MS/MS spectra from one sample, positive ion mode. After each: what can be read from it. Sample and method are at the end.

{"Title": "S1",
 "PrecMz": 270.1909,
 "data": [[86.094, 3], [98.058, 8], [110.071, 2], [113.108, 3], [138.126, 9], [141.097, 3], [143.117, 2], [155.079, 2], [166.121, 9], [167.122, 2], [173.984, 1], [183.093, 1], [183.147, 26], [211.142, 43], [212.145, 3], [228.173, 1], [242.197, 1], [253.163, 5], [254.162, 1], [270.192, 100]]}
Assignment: Likely formula C12H23N5O2 ([M+H]+, ion C12H24N5O2+). Confidence 0.72. Eluted at 44 s.
Structure candidates for C12H23N5O2 [M+H]+, most likely first: cyclo(L-Leu-Arg), CC(C)CC1NC(=O)C(CCCNC(=N)N)NC1=O 0.15 | none of these 0.85
Annotated peaks: 270.192 = C12H24N5O2+ precursor | 253.163 = C12H21N4O2+ (NH3 lost) | 138.126 = C9H16N+ | 113.108 = C6H13N2+ | 110.071 = C5H8N3+

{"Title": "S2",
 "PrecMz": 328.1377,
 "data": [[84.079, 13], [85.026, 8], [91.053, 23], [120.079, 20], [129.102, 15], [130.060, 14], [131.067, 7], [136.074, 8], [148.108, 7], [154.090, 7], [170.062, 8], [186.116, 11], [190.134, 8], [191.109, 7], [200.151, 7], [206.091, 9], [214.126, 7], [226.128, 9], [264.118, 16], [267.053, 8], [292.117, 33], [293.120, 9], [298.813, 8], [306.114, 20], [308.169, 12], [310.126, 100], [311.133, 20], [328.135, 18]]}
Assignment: Likely formula C15H21NO7 ([M+H]+, ion C15H22NO7+). This scan alone may not settle the call. Confidence 0.76. Eluted at 35 s.
Annotated peaks: 328.135 = C15H22NO7+ precursor | 311.133 = C15H21NO6+• | 310.126 = C15H20NO6+ (H2O lost) | 292.117 = C15H18NO5+ (2 H2O lost) | 136.074 = C8H10NO+ | 120.079 = C8H10N+ | 91.053 = C7H7+

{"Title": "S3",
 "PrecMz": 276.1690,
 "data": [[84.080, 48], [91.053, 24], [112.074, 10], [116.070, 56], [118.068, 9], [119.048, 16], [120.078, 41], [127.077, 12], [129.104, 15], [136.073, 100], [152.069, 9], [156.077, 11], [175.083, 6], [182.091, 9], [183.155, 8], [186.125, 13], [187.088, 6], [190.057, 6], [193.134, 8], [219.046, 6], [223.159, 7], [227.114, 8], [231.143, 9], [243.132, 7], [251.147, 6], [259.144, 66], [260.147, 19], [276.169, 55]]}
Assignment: Composition C15H22N3O2+; not identified further. Confidence 0.99. Eluted at 42 s.
Structure candidates for C15H21N3O2 [M+H]+, most likely first: 3-(4-aminobutyl)-6-benzylpiperazine-2,5-dione, NCCCCC1NC(=O)C(Cc2ccccc2)NC1=O 0.22 | CC(C)C1(C)N=C(C(N)Cc2ccc(O)cc2)NC1=O 0.06 | none of these 0.72
Annotated peaks: 276.169 = C15H22N3O2+ precursor | 259.144 = C15H19N2O2+ (NH3 lost) | 193.134 = C11H17N2O+ (C4H5NO lost) | 187.088 = C11H11N2O+ (C4H11NO lost) | 182.091 = C8H12N3O2+ (C7H10 lost) | 156.077 = C6H10N3O2+ | 152.069 = C8H10NO2+ | 116.070 = C5H10NO2+ | 112.074 = C6H10NO+ | 91.053 = C7H7+ | 84.080 = C5H10N+

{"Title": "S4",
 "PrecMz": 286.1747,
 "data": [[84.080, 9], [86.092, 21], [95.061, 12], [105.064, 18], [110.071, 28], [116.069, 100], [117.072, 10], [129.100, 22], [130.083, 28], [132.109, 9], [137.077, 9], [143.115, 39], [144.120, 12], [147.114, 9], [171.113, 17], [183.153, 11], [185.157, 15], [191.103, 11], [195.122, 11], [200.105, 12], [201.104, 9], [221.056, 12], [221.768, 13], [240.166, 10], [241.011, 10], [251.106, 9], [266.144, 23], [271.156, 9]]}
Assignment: Likely formula C13H23N3O4 ([M+H]+, ion C13H24N3O4+). Much of the strong signal is not assigned to this ion. Eluted at 37 s.

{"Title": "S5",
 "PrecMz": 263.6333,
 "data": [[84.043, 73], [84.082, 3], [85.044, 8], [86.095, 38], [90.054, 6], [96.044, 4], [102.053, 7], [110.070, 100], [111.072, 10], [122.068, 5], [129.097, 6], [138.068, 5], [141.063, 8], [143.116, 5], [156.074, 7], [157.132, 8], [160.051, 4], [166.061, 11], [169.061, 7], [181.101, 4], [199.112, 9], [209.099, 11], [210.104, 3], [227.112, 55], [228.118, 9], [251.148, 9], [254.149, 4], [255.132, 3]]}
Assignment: No confident formula. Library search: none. Eluted at 40 s.

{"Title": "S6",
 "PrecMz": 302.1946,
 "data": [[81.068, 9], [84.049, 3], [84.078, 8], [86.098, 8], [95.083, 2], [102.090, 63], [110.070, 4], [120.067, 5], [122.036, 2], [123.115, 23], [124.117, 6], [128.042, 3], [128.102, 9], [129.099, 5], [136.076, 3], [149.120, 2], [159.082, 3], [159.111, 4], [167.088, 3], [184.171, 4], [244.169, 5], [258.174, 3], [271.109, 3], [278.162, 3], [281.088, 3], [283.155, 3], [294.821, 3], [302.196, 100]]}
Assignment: Ion formula probably C15H28NO5+. Confidence 0.59. Eluted at 45 s.
Structure candidates for C15H27NO5 [M+H]+, most likely first: CC1(C)CC(OC(=O)CCC(=O)O)CC(C)(C)N1CCO 0.12 | none of these 0.88
Annotated peaks: 302.196 = C15H28NO5+ precursor | 136.076 = C8H10NO+ | 102.090 = C5H12NO+

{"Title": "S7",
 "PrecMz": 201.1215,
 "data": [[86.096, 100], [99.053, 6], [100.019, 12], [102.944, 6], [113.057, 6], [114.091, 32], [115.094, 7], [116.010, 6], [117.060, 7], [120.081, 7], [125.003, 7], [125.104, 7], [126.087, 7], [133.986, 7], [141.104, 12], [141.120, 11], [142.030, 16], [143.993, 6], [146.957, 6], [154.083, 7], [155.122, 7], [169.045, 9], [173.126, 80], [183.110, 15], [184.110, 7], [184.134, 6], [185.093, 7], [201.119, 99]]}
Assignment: Precursor loses H2O to 183.110, CO to 173.126. By mass alone: 86.096 C5H12N+. Commonly read as 86.096 (leucine or isoleucine immonium), though other structures fit. No confident formula. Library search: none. Eluted at 38 s.

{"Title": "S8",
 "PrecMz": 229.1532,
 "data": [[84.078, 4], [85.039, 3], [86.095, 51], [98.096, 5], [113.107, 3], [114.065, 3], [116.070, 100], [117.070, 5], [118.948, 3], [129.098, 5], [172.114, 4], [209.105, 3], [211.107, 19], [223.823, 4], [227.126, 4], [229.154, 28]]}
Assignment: Likely formula C11H20N2O3 ([M+H]+, ion C11H21N2O3+). Confidence 0.86. Eluted at 45 s.
Structure candidates for C11H20N2O3 [M+H]+, most likely first: H-Ile-Pro-OH, CCC(C)C(N)C(=O)N1CCCC1C(=O)O 0.22 | Leucylproline, CC(C)CC(N)C(=O)N1CCCC1C(=O)O 0.07 | none of these 0.71
Annotated peaks: 229.154 = C11H21N2O3+ precursor | 117.070 = C9H9+ | 116.070 = C5H10NO2+ | 98.096 = C6H12N+ | 86.095 = C5H12N+

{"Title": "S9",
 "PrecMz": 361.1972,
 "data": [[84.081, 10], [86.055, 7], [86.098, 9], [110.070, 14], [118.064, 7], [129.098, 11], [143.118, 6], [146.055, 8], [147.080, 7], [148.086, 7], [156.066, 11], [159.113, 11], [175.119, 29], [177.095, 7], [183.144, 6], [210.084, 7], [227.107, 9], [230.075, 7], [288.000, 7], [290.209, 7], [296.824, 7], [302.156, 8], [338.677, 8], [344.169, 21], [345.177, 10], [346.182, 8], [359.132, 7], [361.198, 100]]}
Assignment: Ion formula probably C17H25N6O3+. Confidence 0.58. Eluted at 40 s.
Structure candidates for C17H24N6O3 [M+H]+, most likely first: tryptophylarginine, NC(N)=NCCCC(NC(=O)C(N)Cc1c[nH]c2ccccc12)C(=O)O 0.38 | N=C(N)NCCCC(N)C(=O)NC(Cc1c[nH]c2ccccc12)C(=O)O 0.05 | none of these 0.57
Annotated peaks: 361.198 = C17H25N6O3+ precursor | 345.177 = C17H23N5O3+• | 344.169 = C17H22N5O3+ (NH3 lost) | 175.119 = C6H15N4O2+ | 159.113 = C7H15N2O2+ | 156.066 = C7H10NO3+ | 148.086 = C8H10N3+ | 147.080 = C10H11O+ | 146.055 = C4H8N3O3+ | 143.118 = C7H15N2O+ | 118.064 = C8H8N+ | 110.070 = C5H8N3+ | 84.081 = C5H10N+

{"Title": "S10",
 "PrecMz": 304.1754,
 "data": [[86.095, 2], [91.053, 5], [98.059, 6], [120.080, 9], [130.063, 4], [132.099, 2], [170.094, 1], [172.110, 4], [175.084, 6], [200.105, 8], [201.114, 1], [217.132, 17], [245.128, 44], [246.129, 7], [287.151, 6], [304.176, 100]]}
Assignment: [M+H]+ of C15H21N5O2; probably N=C(N)NCCCC1NC(=O)C(Cc2ccccc2)NC1=O or a near isomer. Class: Carboxylic acids and derivatives. Confidence 0.78. Eluted at 49 s.
Structure candidates for C15H21N5O2 [M+H]+, most likely first: N=C(N)NCCCC1NC(=O)C(Cc2ccccc2)NC1=O 0.78 | none of these 0.22
Annotated peaks: 304.176 = C15H22N5O2+ precursor | 287.151 = C15H19N4O2+ (NH3 lost) | 245.128 = C14H17N2O2+ (CH5N3 lost) | 175.084 = C8H9N5+• | 120.080 = C8H10N+ | 91.053 = C7H7+

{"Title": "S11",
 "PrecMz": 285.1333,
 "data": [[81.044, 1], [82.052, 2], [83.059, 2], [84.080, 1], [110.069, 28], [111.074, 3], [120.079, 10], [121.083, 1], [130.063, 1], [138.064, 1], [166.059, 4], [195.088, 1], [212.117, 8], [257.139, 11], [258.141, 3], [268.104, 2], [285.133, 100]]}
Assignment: Ion formula probably C15H17N4O2+. This scan alone may not settle the call. Eluted at 48 s.

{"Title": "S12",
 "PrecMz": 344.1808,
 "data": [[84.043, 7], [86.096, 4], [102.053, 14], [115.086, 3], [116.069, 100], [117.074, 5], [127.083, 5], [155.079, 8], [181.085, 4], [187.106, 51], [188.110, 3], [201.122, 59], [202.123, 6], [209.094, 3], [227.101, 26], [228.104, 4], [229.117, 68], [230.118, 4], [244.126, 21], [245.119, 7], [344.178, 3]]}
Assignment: [M+H]+ of C15H25N3O6; a weak lead is Val-Glu-Pro, CC(C)C(N)C(=O)NC(CCC(=O)O)C(=O)N1CCCC1C(=O)O or something close to it. Class: Carboxylic acids and derivatives. Confidence 0.62. Eluted at 33 s.
Structure candidates for C15H25N3O6 [M+H]+, most likely first: Val-Glu-Pro, CC(C)C(N)C(=O)NC(CCC(=O)O)C(=O)N1CCCC1C(=O)O 0.62 | Glu-Val-Pro, CC(C)C(NC(=O)C(N)CCC(=O)O)C(=O)N1CCCC1C(=O)O 0.07 | none of these 0.31
Annotated peaks: 344.178 = C15H26N3O6+ precursor | 229.117 = C10H17N2O4+ | 227.101 = C10H15N2O4+ | 201.122 = C9H17N2O3+ | 116.069 = C5H10NO2+ | 86.096 = C5H12N+

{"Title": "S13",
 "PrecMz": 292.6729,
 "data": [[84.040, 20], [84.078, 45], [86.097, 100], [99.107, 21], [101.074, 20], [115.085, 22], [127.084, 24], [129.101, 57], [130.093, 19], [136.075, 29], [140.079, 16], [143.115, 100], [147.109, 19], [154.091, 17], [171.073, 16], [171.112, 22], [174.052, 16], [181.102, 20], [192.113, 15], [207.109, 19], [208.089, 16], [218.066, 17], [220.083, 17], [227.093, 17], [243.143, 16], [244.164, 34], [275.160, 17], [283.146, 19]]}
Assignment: By mass alone: 86.097 C5H12N+. Commonly read as 86.097 (leucine or isoleucine immonium), though other structures fit. No confident formula. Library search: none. Eluted at 44 s.

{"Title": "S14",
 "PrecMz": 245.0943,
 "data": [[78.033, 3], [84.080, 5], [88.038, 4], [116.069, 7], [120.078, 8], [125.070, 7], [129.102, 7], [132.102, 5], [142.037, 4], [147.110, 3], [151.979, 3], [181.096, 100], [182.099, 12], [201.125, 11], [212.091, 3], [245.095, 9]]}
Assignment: Ion formula probably C10H17N2O3S+. This scan alone may not settle the call. Confidence 0.73. Eluted at 34 s.
Structure candidates for C10H16N2O3S [M+H]+, most likely first: Cyclo(L-Pro-OMet), C[S+]([O-])CCC1NC(=O)C2CCCN2C1=O 0.14 | none of these 0.86
Annotated peaks: 245.095 = C10H17N2O3S+ precursor | 181.096 = C9H13N2O2+ (CH4OS lost) | 132.102 = C6H14NO2+ | 129.102 = C6H13N2O+ | 125.070 = C6H9N2O+ | 116.069 = C5H10NO2+ | 88.038 = C3H6NO2+ | 84.080 = C5H10N+

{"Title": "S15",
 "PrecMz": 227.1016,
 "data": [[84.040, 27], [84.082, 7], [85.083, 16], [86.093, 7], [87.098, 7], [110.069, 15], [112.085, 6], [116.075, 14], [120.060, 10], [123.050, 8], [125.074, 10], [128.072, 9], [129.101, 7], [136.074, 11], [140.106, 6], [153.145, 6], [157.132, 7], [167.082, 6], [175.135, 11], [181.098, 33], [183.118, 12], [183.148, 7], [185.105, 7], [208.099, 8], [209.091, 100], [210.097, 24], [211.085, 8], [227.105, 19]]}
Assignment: Ion formula probably C10H15N2O4+. May be an in-source fragment. Confidence 0.59. Eluted at 36 s.
Annotated peaks: 209.091 = C10H13N2O3+ (H2O lost) | 181.098 = C9H13N2O2+ (CH2O2 lost) | 167.082 = C8H11N2O2+ (C2H4O2 lost) | 140.106 = C8H14NO+ (C2HNO3 lost) | 129.101 = C6H13N2O+ (C4H2O3 lost) | 84.082 = C5H10N+

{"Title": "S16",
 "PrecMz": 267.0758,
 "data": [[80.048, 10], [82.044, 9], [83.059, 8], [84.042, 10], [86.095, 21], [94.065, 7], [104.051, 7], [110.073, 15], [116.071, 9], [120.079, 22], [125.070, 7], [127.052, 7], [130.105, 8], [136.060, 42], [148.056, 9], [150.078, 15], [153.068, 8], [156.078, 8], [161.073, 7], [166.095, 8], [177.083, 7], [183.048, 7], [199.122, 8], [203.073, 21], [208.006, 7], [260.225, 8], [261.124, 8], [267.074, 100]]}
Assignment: By mass alone: 116.071 C5H10NO2+, 94.065 C6H8N+, 86.095 C5H12N+. Commonly read as 86.095 (leucine or isoleucine immonium), though other structures fit. No confident formula. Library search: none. Eluted at 34 s.

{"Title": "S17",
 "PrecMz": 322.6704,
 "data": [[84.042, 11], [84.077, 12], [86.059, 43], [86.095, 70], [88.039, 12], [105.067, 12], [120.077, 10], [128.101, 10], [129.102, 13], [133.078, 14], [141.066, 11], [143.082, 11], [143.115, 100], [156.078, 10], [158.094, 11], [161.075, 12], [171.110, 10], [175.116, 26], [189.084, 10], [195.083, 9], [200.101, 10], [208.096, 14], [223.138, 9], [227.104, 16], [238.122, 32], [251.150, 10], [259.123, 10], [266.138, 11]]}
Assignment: By mass alone: 88.039 C3H6NO2+, 86.059 C4H8NO+. No confident formula. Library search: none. Eluted at 38 s.

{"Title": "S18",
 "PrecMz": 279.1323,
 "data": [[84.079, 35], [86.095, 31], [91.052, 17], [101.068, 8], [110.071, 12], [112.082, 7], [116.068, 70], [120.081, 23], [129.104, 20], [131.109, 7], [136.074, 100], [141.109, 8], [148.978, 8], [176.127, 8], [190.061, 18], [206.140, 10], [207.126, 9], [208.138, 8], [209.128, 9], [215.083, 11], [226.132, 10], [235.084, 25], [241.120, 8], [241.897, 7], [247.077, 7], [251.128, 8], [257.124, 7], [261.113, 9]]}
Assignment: Ion formula probably C14H19N2O4+. Eluted at 42 s.

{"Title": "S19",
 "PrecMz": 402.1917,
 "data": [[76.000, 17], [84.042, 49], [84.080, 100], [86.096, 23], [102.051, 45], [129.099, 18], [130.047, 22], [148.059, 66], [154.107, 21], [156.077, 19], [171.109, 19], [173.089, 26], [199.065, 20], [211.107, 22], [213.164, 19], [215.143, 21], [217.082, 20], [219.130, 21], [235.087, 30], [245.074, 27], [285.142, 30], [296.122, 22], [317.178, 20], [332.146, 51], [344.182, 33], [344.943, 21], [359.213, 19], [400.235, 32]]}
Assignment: By mass alone: 86.096 C5H12N+, 84.080 C5H10N+. Commonly read as 86.096 (leucine or isoleucine immonium), 84.080 (lysine or pipecolate immonium), though other structures fit. No confident formula. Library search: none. Eluted at 42 s.

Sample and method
Source given for the study: Homo sapiens
Acquired on: maXis
Study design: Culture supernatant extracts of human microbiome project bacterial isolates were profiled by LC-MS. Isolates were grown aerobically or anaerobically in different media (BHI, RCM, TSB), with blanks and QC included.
Extract: SPE, 100% methanol elution
Setting: anaerobic
Medium: reinforced clostridial medium
Method: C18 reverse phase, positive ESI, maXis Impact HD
Material: culture supernatant
Project: HMP cultures full set
Repository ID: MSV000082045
